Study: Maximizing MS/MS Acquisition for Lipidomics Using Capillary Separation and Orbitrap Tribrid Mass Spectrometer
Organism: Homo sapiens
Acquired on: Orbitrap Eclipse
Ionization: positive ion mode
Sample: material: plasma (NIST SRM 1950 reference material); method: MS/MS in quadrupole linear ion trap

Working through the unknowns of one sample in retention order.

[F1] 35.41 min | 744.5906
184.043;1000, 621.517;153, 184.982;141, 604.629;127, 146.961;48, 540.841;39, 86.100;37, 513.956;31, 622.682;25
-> Ion formula probably C42H83NO7P+. Estimated probability 0.74.

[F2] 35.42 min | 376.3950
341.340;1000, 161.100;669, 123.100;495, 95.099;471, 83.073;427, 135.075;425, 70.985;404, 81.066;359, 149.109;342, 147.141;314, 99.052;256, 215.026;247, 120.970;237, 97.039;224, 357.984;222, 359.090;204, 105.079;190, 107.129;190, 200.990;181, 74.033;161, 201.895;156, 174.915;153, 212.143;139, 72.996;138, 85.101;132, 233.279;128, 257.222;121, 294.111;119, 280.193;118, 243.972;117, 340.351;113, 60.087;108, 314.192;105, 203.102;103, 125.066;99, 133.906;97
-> No formula scored well. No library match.

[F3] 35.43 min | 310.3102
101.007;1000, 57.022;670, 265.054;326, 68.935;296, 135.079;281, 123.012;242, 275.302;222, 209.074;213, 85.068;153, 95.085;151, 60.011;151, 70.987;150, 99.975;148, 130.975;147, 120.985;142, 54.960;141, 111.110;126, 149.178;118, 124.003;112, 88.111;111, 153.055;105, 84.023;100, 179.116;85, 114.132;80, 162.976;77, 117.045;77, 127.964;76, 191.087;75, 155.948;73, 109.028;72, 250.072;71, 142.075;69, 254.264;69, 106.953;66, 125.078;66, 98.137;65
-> No formula scored well. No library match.

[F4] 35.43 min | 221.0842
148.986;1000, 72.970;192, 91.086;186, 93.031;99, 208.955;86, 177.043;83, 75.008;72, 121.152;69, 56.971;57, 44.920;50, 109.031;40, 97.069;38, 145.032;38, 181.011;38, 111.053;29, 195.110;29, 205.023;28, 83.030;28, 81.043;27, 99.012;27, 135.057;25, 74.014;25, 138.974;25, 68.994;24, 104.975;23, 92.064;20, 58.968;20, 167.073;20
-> No formula scored well. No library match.

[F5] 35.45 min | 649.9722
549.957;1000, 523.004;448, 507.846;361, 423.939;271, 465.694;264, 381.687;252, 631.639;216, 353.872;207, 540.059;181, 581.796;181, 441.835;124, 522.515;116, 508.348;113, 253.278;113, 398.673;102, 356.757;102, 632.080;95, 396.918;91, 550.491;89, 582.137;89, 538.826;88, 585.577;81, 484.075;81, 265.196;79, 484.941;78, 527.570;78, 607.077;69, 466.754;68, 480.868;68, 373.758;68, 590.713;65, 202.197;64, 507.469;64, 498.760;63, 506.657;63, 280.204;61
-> Reads as inorganic or metal-containing ion. Estimated probability 0.65.

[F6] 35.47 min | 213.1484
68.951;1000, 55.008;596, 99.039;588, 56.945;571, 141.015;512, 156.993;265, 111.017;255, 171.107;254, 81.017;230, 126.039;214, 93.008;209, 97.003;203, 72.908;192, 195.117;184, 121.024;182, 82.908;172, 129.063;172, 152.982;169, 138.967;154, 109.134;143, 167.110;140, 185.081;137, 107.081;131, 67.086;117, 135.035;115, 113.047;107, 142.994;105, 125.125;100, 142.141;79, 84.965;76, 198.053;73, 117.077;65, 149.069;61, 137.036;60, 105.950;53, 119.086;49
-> Ion formula probably C12H21O3+. The call may need more than this one scan. Some main peaks are unassigned, so the spectrum may be mixed.

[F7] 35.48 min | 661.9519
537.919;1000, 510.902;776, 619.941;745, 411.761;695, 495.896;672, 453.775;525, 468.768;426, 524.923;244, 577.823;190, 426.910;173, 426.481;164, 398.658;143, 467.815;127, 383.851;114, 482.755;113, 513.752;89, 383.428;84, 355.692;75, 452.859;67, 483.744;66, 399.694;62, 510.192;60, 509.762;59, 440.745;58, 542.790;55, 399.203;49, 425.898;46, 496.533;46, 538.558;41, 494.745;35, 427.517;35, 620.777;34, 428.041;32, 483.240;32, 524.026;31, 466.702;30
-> Reads as inorganic or metal-containing ion. Estimated probability 0.65.

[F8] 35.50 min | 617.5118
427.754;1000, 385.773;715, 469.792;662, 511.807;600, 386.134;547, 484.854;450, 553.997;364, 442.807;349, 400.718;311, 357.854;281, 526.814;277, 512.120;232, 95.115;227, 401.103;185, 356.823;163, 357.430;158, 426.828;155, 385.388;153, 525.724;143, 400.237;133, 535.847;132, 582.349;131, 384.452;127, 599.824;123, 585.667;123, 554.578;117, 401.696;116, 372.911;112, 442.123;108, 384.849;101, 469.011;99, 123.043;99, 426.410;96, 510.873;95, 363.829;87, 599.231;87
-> Reads as inorganic or metal-containing ion. Estimated probability 0.65.

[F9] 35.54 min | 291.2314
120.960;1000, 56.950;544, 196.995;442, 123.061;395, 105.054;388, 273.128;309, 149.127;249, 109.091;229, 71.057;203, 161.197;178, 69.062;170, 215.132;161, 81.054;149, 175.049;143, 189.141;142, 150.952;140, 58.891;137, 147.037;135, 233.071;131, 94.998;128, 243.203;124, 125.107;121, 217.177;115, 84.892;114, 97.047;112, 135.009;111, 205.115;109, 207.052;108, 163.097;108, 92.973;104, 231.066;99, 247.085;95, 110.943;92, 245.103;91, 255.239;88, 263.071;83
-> No formula scored well. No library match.

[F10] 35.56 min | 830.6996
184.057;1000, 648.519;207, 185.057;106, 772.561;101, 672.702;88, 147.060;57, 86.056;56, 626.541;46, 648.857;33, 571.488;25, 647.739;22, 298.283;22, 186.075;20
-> Ion formula probably C48H97NO7P+.

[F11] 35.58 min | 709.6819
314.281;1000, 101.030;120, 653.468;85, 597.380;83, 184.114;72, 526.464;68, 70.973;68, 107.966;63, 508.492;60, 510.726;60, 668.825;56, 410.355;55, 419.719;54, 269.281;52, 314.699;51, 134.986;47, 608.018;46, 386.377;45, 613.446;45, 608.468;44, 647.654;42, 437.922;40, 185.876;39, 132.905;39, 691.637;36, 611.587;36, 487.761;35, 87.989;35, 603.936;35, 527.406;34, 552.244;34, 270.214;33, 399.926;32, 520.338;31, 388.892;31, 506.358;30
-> Ion formula probably C44H89N2O4+. Estimated probability 0.54.
Peaks: 386.377: C27H48N+

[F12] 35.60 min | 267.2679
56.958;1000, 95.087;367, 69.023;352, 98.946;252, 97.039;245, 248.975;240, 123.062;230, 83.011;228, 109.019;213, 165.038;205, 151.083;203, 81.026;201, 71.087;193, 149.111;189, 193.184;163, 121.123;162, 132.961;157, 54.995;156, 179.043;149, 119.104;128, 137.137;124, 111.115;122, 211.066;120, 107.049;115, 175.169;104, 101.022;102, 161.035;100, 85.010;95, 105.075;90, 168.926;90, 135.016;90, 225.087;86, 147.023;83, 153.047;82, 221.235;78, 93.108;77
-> No formula scored well. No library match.

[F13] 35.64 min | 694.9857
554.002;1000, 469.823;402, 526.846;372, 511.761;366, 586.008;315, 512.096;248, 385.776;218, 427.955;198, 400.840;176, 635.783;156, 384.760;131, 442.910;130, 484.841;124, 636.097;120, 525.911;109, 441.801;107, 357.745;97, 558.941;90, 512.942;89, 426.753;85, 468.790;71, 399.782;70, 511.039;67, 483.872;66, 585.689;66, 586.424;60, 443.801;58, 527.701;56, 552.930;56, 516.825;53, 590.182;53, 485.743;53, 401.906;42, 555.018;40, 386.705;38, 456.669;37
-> Reads as inorganic or metal-containing ion. Estimated probability 0.65.

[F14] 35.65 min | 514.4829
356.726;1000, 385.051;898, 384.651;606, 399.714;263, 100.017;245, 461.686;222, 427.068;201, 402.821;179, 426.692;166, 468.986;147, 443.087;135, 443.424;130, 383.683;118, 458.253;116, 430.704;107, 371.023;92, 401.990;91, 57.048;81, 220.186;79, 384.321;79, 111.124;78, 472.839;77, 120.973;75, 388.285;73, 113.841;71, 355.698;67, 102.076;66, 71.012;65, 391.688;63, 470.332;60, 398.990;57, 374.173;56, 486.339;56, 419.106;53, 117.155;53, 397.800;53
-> Ion formula probably C31H64NO4+. Some main peaks are unassigned, so the spectrum may be mixed.

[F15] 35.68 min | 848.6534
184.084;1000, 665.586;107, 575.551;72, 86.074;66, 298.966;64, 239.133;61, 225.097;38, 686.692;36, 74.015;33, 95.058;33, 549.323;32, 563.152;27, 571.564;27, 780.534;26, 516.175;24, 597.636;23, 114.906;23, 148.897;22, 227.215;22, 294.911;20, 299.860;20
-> Ion formula probably C50H91NO7P+. This scan alone may not settle the call. Some main peaks are unassigned, so the spectrum may be mixed.

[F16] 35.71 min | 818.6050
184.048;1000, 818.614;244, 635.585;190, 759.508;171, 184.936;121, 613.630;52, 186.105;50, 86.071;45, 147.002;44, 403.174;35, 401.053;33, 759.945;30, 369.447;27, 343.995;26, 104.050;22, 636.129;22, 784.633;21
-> Ion formula probably C48H85NO7P+. This scan alone may not settle the call. Estimated probability 0.72.
